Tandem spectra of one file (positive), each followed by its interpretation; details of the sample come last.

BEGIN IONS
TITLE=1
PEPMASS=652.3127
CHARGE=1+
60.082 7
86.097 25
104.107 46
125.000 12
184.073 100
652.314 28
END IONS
Fragments with one fitting formula: 104.107 C5H14NO+, 86.097 C5H12N+, 60.082 C3H10N+. No confident formula. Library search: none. Elutes at 1.0 min.

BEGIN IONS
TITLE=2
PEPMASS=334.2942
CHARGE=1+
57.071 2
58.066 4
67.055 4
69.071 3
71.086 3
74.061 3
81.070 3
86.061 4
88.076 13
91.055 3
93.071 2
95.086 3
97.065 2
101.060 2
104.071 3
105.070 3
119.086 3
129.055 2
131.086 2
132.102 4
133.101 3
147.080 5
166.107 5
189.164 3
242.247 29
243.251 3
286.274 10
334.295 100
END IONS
Ion formula probably C18H40NO4+. (p = 0.84). Elutes at 1.0 min.
Annotated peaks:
- m/z 57.071 C4H9+
- m/z 58.066 C3H8N+
- m/z 67.055 C5H7+
- m/z 69.071 C5H9+
- m/z 71.086 C5H11+
- m/z 74.061 C3H8NO+
- m/z 81.070 C6H9+
- m/z 86.061 C4H8NO+
- m/z 88.076 C4H10NO+
- m/z 91.055 C7H7+
- m/z 93.071 C7H9+
- m/z 95.086 C7H11+
- m/z 97.065 C6H9O+
- m/z 101.060 C5H9O2+
- m/z 104.071 C4H10NO2+
- m/z 105.070 C8H9+
- m/z 119.086 C9H11+
- m/z 129.055 C6H9O3+
- m/z 131.086 C10H11+
- m/z 132.102 C6H14NO2+
- m/z 133.101 C10H13+
- m/z 166.107 C6H16NO4+
- m/z 242.247 C15H32NO+ (C3H8O3 lost)
- m/z 286.274 C17H36NO2+ (CH4O2 lost)
- m/z 334.295 C18H40NO4+ (precursor)

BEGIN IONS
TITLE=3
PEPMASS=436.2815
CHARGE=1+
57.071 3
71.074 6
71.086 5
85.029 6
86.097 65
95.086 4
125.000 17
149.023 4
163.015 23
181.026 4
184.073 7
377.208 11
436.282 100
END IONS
Tentatively the lipid LPC 13:0 (C21H44NO7P, [M+H-H2O]+). (p = 0.64). Elutes at 1.0 min.
Annotated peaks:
- m/z 57.071 C4H9+
- m/z 71.086 C5H11+
- m/z 85.029 C4H5O2+
- m/z 86.097 C5H12N+
- m/z 95.086 C7H11+
- m/z 125.000 C2H6O4P+
- m/z 149.023 C8H5O3+
- m/z 163.015 C5H8O4P+
- m/z 181.026 C5H10O5P+
- m/z 377.208 C18H34O6P+ (C3H9N lost)
- m/z 436.282 C21H43NO6P+ (precursor)

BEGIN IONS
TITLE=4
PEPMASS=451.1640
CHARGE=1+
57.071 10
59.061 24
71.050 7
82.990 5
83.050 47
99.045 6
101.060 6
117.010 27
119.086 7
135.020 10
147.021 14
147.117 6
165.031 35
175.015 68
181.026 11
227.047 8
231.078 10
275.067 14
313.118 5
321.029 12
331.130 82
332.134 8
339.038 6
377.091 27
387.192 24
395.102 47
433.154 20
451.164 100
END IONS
Ion formula probably C19H33O8P2+. (p = 0.61). Elutes at 1.0 min.
Annotated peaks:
- m/z 57.071 C4H9+
- m/z 71.050 C4H7O+
- m/z 82.990 H4O3P+
- m/z 83.050 C5H7O+
- m/z 99.045 C5H7O2+
- m/z 101.060 C5H9O2+
- m/z 119.086 C9H11+
- m/z 135.020 C4H8O3P+
- m/z 147.021 C5H8O3P+
- m/z 147.117 C11H15+
- m/z 165.031 C5H10O4P+
- m/z 175.015 C6H8O4P+
- m/z 181.026 C5H10O5P+
- m/z 227.047 C10H12O4P+
- m/z 231.078 C10H16O4P+
- m/z 313.118 C15H22O5P+
- m/z 321.029 C11H15O7P2+
- m/z 339.038 C11H17O8P2+
- m/z 377.091 C15H23O7P2+ (C4H10O lost)
- m/z 395.102 C15H25O8P2+ (C4H8 lost)
- m/z 433.154 C19H31O7P2+ (H2O lost)
- m/z 451.164 C19H33O8P2+ (precursor)

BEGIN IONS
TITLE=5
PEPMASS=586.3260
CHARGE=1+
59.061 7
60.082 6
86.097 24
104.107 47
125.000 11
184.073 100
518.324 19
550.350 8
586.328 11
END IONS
Fragments with one fitting formula: 104.107 C5H14NO+, 86.097 C5H12N+, 60.082 C3H10N+, 59.061 C2H7N2+. No confident formula. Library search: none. Elutes at 1.0 min.

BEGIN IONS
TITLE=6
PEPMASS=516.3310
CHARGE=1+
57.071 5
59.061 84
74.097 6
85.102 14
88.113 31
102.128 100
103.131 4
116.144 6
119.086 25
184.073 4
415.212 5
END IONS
Fragments with one fitting formula: 119.086 C9H11+, 116.144 C7H18N+, 102.128 C6H16N+, 88.113 C5H14N+, 85.102 C6H13+, 74.097 C4H12N+, 59.061 C2H7N2+. No confident formula. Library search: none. Elutes at 1.0 min.

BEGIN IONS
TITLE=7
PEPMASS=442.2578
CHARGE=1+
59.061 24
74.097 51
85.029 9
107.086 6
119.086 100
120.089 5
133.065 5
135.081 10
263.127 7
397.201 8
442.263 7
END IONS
Fragments with one fitting formula: 119.086 C9H11+, 107.086 C8H11+, 85.029 C4H5O2+, 74.097 C4H12N+, 59.061 C2H7N2+. No confident formula. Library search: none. Elutes at 1.0 min.

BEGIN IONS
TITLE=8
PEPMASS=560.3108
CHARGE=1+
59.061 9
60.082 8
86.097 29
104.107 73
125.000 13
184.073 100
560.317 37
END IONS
Fragments with one fitting formula: 104.107 C5H14NO+, 86.097 C5H12N+, 60.082 C3H10N+, 59.061 C2H7N2+. No confident formula. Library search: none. Elutes at 1.0 min.

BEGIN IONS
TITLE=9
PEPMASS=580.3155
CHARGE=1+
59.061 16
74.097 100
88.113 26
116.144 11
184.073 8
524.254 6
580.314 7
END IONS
Fragments with one fitting formula: 116.144 C7H18N+, 88.113 C5H14N+, 74.097 C4H12N+, 59.061 C2H7N2+. No confident formula. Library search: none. Elutes at 1.0 min.

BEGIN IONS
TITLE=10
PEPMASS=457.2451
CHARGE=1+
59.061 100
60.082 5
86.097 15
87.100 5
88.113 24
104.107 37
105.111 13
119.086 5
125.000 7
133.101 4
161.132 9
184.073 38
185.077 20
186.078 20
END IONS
Fragments with one fitting formula: 104.107 C5H14NO+, 88.113 C5H14N+, 86.097 C5H12N+, 60.082 C3H10N+, 59.061 C2H7N2+. Ranked ion formulas (unconfirmed): C22H38N2O6P+, score 0.17. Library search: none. Elutes at 1.0 min.

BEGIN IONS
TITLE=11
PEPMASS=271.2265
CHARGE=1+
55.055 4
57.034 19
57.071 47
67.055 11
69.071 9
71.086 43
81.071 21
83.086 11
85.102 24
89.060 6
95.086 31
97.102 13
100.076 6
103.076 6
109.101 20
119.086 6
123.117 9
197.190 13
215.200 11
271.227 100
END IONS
Tentatively the lipid MG 13:0 (C16H32O4, [M+H-H2O]+). (p = 0.55). Elutes at 1.0 min.
Annotated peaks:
- m/z 55.055 C4H7+
- m/z 57.034 C3H5O+
- m/z 57.071 C4H9+
- m/z 67.055 C5H7+
- m/z 69.071 C5H9+
- m/z 71.086 C5H11+
- m/z 81.071 C6H9+
- m/z 83.086 C6H11+
- m/z 85.102 C6H13+
- m/z 95.086 C7H11+
- m/z 97.102 C7H13+
- m/z 103.076 C5H11O2+
- m/z 109.101 C8H13+
- m/z 119.086 C9H11+
- m/z 123.117 C9H15+
- m/z 197.190 C13H25O+ (C3H6O2 lost)
- m/z 215.200 C13H27O2+ (C3H4O lost)
- m/z 271.227 C16H31O3+ (precursor)

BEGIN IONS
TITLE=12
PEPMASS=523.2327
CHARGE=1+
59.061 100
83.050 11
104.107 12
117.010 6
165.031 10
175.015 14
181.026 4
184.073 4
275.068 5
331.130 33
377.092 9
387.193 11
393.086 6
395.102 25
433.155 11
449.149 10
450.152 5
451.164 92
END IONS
Fragments with one fitting formula: 104.107 C5H14NO+, 59.061 C2H7N2+. No confident formula. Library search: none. Elutes at 1.0 min.

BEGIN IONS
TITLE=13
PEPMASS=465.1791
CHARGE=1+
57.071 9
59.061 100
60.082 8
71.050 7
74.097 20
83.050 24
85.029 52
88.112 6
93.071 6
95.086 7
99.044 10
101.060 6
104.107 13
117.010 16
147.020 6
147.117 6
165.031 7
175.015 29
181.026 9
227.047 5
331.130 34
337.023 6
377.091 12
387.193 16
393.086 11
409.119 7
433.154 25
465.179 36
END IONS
Ion formula probably C20H35O8P2+. Another ion of the same compound would help confirm this. Elutes at 1.0 min.

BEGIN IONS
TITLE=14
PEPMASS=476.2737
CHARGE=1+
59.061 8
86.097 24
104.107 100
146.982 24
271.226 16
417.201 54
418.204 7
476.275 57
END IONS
Tentatively the lipid LPC 13:0 (C21H44NO7P, [M+Na]+). (p = 0.67). Elutes at 1.0 min.
Annotated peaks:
- m/z 86.097 C5H12N+
- m/z 104.107 C5H14NO+
- m/z 146.982 C2H5NaO4P+
- m/z 271.226 C16H31O3+
- m/z 417.201 C18H35NaO7P+ (C3H9N lost)
- m/z 476.275 C21H44NNaO7P+ (precursor)

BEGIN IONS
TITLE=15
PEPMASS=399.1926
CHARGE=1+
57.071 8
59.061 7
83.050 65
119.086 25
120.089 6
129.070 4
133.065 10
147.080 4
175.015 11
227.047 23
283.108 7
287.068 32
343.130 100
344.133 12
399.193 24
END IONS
Mass differences fit C4H8 to 343.130. Fragments with one fitting formula: 119.086 C9H11+, 59.061 C2H7N2+, 57.071 C4H9+. Ranked ion formulas (unconfirmed): C22H27N2O5+, score 0.15. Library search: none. Elutes at 1.0 min.

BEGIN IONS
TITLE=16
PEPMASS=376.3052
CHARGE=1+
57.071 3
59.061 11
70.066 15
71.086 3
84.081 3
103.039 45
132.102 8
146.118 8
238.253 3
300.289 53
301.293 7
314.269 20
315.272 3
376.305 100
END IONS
Likely formula C20H41NO5 ([M+H]+, ion C20H42NO5+). (p = 0.85). Elutes at 1.0 min.
Annotated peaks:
- m/z 57.071 C4H9+
- m/z 70.066 C4H8N+
- m/z 71.086 C5H11+
- m/z 84.081 C5H10N+
- m/z 103.039 C4H7O3+
- m/z 132.102 C6H14NO2+
- m/z 146.118 C7H16NO2+
- m/z 238.253 C16H32N+
- m/z 300.289 C18H38NO2+ (C2H4O3 lost)
- m/z 314.269 C18H36NO3+ (C2H6O2 lost)
- m/z 376.305 C20H42NO5+ (precursor)

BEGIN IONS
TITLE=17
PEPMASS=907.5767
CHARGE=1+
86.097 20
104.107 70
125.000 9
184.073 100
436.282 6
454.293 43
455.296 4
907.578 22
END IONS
Ion formula probably C42H89N2O14P2+. (p = 0.84). Elutes at 1.0 min.
Annotated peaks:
- m/z 86.097 C5H12N+
- m/z 104.107 C5H14NO+
- m/z 125.000 C2H6O4P+
- m/z 436.282 C21H43NO6P+
- m/z 454.293 C21H45NO7P+
- m/z 907.578 C42H89N2O14P2+ (precursor)

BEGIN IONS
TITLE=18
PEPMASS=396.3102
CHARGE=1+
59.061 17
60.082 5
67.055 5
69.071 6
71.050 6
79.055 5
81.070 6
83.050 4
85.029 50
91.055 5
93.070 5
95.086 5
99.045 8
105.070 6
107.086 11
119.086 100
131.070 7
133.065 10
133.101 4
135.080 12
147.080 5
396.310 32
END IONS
Ion formula probably C23H42NO4+. (p = 0.88). Elutes at 1.0 min.
Annotated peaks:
- m/z 60.082 C3H10N+
- m/z 67.055 C5H7+
- m/z 69.071 C5H9+
- m/z 71.050 C4H7O+
- m/z 79.055 C6H7+
- m/z 81.070 C6H9+
- m/z 83.050 C5H7O+
- m/z 85.029 C4H5O2+
- m/z 91.055 C7H7+
- m/z 93.070 C7H9+
- m/z 95.086 C7H11+
- m/z 99.045 C5H7O2+
- m/z 105.070 C8H9+
- m/z 107.086 C8H11+
- m/z 119.086 C9H11+
- m/z 131.070 C6H11O3+
- m/z 133.065 C9H9O+
- m/z 133.101 C10H13+
- m/z 135.080 C9H11O+
- m/z 147.080 C10H11O+
- m/z 396.310 C23H42NO4+ (precursor)

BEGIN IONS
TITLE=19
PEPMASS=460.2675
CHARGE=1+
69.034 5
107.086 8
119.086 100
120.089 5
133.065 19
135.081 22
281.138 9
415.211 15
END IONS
Mass differences fit C2H7N to 415.211. Fragments with one fitting formula: 119.086 C9H11+, 107.086 C8H11+. No confident formula. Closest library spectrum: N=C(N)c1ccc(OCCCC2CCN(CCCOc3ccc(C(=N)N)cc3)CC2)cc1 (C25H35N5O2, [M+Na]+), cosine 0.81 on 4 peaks; too weak to name it. Elutes at 1.0 min.

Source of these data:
Species: Homo sapiens
Study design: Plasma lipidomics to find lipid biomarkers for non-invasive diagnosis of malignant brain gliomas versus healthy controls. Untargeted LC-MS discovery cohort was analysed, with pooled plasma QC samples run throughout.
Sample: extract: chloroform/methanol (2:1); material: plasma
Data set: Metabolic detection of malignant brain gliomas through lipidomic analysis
Tags: Malignant brain gliomas, Lipidomics
Repository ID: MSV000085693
